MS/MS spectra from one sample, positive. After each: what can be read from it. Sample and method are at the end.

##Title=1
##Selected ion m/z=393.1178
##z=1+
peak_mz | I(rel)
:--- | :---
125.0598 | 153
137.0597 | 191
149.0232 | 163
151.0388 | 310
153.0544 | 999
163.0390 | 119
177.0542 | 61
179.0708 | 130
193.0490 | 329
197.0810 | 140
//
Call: No confident formula. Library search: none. Retention time: 489 s.

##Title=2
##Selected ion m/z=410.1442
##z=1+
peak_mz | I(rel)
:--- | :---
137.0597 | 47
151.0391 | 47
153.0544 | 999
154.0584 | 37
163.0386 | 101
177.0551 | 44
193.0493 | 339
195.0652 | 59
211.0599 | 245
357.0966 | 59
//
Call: No confident formula. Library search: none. Retention time: 489 s.

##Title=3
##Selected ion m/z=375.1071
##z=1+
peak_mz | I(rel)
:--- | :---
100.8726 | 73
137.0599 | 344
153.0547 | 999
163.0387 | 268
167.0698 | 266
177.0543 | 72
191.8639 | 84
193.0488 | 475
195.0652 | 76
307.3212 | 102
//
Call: No confident formula. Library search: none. Retention time: 490 s.

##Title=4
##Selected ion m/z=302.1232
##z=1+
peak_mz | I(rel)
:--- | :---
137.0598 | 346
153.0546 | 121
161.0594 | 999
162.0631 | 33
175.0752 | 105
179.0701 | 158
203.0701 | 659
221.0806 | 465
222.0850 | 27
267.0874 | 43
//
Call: No confident formula. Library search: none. Retention time: 491 s.

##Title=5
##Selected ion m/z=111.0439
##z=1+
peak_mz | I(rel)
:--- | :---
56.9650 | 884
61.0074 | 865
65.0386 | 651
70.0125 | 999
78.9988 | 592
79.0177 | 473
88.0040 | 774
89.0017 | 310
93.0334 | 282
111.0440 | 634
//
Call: By mass alone: 79.0177 C5H3O+, 65.0386 C5H5+. No confident formula. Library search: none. Retention time: 493 s.

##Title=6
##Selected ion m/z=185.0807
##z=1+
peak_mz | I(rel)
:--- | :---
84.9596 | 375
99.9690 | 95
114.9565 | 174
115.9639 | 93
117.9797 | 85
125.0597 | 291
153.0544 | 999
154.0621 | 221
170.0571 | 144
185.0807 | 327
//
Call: No confident formula. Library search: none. Retention time: 495 s.

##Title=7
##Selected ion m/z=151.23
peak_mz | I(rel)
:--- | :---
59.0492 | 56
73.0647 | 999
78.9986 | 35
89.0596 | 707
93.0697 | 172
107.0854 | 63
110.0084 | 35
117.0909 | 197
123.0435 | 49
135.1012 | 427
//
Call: No confident formula. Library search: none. Retention time: 495 s.

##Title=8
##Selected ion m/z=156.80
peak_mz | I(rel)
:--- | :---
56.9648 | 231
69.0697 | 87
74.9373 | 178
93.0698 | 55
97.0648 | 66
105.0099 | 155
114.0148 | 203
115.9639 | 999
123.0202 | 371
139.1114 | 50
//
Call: No confident formula. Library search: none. Retention time: 495 s.

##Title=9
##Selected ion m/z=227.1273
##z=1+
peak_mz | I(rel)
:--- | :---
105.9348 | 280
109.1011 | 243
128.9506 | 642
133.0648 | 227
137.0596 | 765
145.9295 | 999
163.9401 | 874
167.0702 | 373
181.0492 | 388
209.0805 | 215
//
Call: By mass alone: 109.1011 C8H13+. No confident formula. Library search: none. Retention time: 496 s.

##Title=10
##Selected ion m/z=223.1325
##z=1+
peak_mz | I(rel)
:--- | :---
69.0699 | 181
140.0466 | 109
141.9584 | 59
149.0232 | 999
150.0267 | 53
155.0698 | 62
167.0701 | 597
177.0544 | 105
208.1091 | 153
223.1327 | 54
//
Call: By mass alone: 69.0699 C5H9+. No confident formula. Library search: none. Retention time: 496 s.

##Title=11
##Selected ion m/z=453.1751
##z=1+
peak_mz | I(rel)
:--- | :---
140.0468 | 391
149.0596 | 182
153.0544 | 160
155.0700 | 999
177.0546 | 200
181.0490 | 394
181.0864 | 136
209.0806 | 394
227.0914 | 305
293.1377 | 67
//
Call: No confident formula. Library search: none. Retention time: 497 s.

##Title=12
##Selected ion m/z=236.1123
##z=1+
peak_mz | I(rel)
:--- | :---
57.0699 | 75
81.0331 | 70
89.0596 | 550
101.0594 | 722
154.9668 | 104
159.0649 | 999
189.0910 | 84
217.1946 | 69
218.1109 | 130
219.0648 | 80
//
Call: By mass alone: 89.0596 C4H9O2+, 57.0699 C4H9+. No confident formula. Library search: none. Retention time: 497 s.

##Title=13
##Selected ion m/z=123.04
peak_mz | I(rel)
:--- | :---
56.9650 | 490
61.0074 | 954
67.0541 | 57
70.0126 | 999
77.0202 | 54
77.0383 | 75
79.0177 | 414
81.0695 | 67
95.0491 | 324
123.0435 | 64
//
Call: By mass alone: 67.0541 C5H7+. No confident formula. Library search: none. Retention time: 499 s.

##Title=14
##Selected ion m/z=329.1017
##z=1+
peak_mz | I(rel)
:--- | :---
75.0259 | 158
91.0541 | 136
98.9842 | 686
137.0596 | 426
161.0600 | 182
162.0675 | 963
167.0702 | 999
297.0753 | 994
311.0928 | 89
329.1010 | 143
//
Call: By mass alone: 91.0541 C7H7+. No confident formula. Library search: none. Retention time: 501 s.

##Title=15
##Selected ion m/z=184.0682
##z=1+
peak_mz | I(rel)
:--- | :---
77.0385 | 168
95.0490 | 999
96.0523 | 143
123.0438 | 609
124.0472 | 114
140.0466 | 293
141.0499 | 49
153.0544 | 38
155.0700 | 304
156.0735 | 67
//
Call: [M+H]+ of C9H10O4, probably Syringaldehyde, COc1cc(C=O)cc(OC)c1O. The selected precursor is its M+1 isotope peak. (p = 0.75). Retention time: 501 s.

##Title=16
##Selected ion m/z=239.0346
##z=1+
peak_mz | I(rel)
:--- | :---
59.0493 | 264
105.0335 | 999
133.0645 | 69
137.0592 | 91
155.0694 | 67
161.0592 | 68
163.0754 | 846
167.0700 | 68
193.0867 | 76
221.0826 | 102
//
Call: By mass alone: 59.0493 C3H7O+. No confident formula. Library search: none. Retention time: 502 s.

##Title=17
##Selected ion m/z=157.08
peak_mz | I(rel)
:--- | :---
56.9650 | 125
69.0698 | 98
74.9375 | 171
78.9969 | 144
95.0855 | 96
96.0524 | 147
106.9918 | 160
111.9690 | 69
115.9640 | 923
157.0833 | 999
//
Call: By mass alone: 95.0855 C7H11+, 69.0698 C5H9+. No confident formula. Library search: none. Retention time: 503 s.

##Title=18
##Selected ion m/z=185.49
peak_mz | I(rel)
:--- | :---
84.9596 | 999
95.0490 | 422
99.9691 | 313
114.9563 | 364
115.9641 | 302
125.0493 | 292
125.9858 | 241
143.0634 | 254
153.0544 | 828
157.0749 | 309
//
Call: No confident formula. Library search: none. Retention time: 503 s.

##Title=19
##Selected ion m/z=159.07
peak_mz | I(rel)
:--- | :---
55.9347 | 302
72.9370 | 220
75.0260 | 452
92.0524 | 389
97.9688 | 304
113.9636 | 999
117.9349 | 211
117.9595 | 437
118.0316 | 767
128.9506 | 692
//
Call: No confident formula. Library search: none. Retention time: 504 s.

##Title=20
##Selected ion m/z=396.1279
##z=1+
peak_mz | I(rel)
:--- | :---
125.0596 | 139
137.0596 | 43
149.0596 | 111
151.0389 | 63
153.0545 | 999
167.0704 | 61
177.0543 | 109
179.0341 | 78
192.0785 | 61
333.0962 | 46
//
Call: No confident formula. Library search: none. Retention time: 506 s.

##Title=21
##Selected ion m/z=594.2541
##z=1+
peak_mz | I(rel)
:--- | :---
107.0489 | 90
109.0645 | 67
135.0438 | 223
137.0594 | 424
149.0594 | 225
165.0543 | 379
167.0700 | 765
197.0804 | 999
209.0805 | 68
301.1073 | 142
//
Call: No confident formula. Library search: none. Retention time: 507 s.

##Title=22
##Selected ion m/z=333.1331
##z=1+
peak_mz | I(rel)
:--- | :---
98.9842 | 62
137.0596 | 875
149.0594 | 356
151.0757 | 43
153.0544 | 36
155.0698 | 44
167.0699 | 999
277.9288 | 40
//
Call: The ion at 167.0699 would be the monomer if this is a proton-bound dimer. No confident formula. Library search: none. Retention time: 507 s.

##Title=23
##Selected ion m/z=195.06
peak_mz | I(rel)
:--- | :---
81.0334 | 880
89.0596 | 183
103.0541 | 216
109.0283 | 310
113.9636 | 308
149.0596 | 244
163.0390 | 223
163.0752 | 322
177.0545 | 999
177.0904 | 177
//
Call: By mass alone: 103.0541 C8H7+. No confident formula. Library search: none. Retention time: 508 s.

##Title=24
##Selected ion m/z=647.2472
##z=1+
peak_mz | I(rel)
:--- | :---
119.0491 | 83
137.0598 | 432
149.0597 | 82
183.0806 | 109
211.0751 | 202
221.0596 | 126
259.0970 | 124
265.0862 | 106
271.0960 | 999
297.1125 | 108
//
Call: No confident formula. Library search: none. Retention time: 509 s.

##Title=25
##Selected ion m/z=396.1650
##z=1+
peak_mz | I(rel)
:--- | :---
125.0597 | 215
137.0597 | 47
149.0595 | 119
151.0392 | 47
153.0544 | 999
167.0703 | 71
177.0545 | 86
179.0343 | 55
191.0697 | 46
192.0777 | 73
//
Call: No confident formula. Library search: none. Retention time: 510 s.

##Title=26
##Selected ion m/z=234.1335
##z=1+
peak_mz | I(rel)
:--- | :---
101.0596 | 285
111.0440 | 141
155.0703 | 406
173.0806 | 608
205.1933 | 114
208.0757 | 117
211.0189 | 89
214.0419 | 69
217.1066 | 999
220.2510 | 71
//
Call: No confident formula. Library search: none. Retention time: 511 s.

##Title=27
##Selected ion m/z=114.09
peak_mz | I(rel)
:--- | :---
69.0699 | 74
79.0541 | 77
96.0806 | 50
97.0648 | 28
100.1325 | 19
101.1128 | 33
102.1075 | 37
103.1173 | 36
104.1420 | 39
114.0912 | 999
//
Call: By mass alone: 96.0806 C6H10N+, 69.0699 C5H9+. No confident formula. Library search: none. Retention time: 511 s.

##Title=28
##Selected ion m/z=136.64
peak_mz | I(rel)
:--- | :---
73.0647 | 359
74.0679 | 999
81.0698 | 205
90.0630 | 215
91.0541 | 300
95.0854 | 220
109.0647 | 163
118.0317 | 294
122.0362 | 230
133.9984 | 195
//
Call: No confident formula. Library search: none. Retention time: 511 s.

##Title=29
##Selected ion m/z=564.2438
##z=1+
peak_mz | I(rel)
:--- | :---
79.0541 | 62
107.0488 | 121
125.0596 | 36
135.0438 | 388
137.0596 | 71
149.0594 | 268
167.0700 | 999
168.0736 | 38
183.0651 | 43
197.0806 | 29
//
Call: By mass alone: 79.0541 C6H7+. No confident formula. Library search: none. Retention time: 513 s.

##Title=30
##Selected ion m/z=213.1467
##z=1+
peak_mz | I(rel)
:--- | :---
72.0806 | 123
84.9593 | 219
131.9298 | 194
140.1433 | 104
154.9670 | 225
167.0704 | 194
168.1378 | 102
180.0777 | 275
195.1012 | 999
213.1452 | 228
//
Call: By mass alone: 140.1433 C9H18N+. No confident formula. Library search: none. Retention time: 515 s.

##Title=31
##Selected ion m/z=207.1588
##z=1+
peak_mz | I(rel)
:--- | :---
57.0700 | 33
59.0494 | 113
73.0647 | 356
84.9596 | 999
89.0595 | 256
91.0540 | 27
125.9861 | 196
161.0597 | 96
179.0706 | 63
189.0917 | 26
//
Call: By mass alone: 89.0595 C4H9O2+, 59.0494 C3H7O+. No confident formula. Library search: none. Retention time: 521 s.

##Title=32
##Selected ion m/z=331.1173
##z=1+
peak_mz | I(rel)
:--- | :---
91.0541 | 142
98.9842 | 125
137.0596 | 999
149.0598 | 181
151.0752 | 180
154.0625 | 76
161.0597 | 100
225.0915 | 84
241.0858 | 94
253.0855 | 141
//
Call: By mass alone: 91.0541 C7H7+. No confident formula. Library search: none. Retention time: 523 s.

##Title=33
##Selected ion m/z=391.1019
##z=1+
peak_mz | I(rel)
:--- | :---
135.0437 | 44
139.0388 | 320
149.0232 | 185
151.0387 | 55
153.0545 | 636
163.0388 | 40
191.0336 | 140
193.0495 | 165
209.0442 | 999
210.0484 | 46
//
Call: No confident formula. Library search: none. Retention time: 524 s.

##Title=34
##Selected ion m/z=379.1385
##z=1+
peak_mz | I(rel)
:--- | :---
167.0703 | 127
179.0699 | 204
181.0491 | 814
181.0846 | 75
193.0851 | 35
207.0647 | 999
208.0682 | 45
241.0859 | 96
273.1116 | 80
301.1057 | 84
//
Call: No confident formula. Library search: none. Retention time: 524 s.

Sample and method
Organisms in the study include: Bacteria, Fungi
Mass spectrometer: Q Exactive Plus
Run details: method: reverse phase LC-MS/MS, Q Exactive Plus; material: wood shavings extract; extract: 50% methanol soak
Dataset: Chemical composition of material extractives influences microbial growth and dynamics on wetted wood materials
